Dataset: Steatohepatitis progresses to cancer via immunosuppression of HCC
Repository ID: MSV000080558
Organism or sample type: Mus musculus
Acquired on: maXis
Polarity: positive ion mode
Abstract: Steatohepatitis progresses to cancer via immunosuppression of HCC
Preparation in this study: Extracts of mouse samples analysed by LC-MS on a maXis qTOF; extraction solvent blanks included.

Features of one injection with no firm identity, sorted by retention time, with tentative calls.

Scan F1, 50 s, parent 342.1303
mz: 114.0536 rel: 10 label: C5H8NO2+
mz: 116.0709 rel: 100 label: C5H10NO2+
mz: 132.0997 rel: 9
mz: 149.1152 rel: 12
mz: 161.0909 rel: 17 label: C6H13N2O3+
mz: 171.0811 rel: 12 label: C12H11O+
mz: 181.0621 rel: 13 label: C8H9N2O3+
mz: 191.0851 rel: 9
mz: 196.0571 rel: 11 label: C4H10N3O6+
mz: 199.0723 rel: 18 label: C8H11N2O4+
mz: 227.0648 rel: 19 label: C9H11N2O5+
mz: 231.0956 rel: 10 label: C9H15N2O5+
mz: 244.1282 rel: 9 label: C10H18N3O4+
mz: 254.0581 rel: 8 label: C13H8N3O3+
mz: 310.1187 rel: 11
mz: 327.1534 rel: 10
mz: 331.2169 rel: 11
mz: 340.1439 rel: 9
Which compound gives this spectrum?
Best ion formula, uncertain: C14H20N3O7+. A better scan would help confirm this.

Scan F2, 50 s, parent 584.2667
mz: 121.0300 rel: 6
mz: 126.0551 rel: 33 label: C6H8NO2+
mz: 138.0513 rel: 6
mz: 139.0574 rel: 6
mz: 144.0643 rel: 11 label: C6H10NO3+
mz: 161.0922 rel: 10 label: C6H13N2O3+
mz: 168.0649 rel: 15 label: C8H10NO3+
mz: 178.0519 rel: 7
mz: 186.0768 rel: 62 label: C8H12NO4+
mz: 187.0824 rel: 6
mz: 204.0862 rel: 76 label: C8H14NO5+
mz: 205.0901 rel: 9
mz: 219.1344 rel: 58 label: C9H19N2O4+
mz: 220.1426 rel: 8 label: C12H18N3O+
mz: 292.1016 rel: 11 label: C11H18NO8+
mz: 366.1386 rel: 100
mz: 422.2125 rel: 63 label: C17H32N3O9+
mz: 563.6666 rel: 6
Identity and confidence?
Ion C23H42N3O14+, likely [M+H]+ of C23H41N3O14; structure open. A better scan would help confirm this.

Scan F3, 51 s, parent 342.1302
mz: 87.1032 rel: 6
mz: 116.0700 rel: 100 label: C5H10NO2+
mz: 181.0594 rel: 13 label: C8H9N2O3+
mz: 190.0495 rel: 7 label: C10H8NO3+
mz: 196.0604 rel: 15 label: C9H10NO4+
mz: 204.0876 rel: 7 label: C8H14NO5+
mz: 210.0972 rel: 6 label: C7H16NO6+
mz: 218.0700 rel: 8
mz: 226.1240 rel: 7
mz: 227.0391 rel: 7
mz: 227.0702 rel: 11
mz: 231.0892 rel: 7
mz: 244.1365 rel: 6
mz: 245.0332 rel: 9
mz: 308.1176 rel: 6
mz: 331.2162 rel: 12
mz: 333.0839 rel: 7
mz: 342.1301 rel: 12 label: precursor
What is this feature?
Ion C14H20N3O7+, likely [M+H]+ of C14H19N3O7; structure open. A better scan would help confirm this.
